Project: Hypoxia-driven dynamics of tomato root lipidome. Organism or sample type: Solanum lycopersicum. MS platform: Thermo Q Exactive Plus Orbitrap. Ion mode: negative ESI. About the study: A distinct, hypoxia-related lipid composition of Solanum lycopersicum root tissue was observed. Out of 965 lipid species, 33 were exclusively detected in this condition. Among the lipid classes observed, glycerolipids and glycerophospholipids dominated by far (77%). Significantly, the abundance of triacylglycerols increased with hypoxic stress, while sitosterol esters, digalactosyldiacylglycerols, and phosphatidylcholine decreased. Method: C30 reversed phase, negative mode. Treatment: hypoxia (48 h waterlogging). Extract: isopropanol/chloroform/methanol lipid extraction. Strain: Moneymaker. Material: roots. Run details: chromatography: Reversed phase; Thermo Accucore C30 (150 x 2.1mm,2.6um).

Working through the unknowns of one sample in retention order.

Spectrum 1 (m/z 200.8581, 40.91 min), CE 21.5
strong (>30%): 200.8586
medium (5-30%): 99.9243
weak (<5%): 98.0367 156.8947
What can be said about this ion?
Likely inorganic or metal-containing ion. This scan alone may not settle the call. (p = 0.78)

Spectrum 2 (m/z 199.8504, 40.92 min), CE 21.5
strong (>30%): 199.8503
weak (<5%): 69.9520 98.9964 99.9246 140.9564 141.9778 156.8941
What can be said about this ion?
Likely inorganic or metal-containing ion. (p = 0.65)

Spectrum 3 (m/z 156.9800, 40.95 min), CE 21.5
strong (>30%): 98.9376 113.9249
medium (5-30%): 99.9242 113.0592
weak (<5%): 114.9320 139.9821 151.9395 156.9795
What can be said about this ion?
Likely inorganic or metal-containing ion. (p = 0.80)

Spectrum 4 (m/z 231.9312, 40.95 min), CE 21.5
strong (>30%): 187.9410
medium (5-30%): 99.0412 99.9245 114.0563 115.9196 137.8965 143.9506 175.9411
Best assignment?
Likely inorganic or metal-containing ion. (p = 0.80)

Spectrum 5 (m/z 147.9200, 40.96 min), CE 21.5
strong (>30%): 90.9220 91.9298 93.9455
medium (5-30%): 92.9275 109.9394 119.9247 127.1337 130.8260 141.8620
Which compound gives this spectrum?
Likely inorganic or metal-containing ion. (p = 0.80)

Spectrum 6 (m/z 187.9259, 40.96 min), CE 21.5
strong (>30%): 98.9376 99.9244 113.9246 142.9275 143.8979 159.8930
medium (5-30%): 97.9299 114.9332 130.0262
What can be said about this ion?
Likely inorganic or metal-containing ion. (p = 0.80)

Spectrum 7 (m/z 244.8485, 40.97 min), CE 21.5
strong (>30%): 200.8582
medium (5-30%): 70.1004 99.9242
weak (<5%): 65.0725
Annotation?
Likely inorganic or metal-containing ion. (p = 0.80)

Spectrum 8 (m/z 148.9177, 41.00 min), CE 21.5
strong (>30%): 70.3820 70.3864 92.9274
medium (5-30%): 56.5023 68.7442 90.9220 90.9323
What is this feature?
Likely inorganic or metal-containing ion. This scan alone may not settle the call. (p = 0.78)
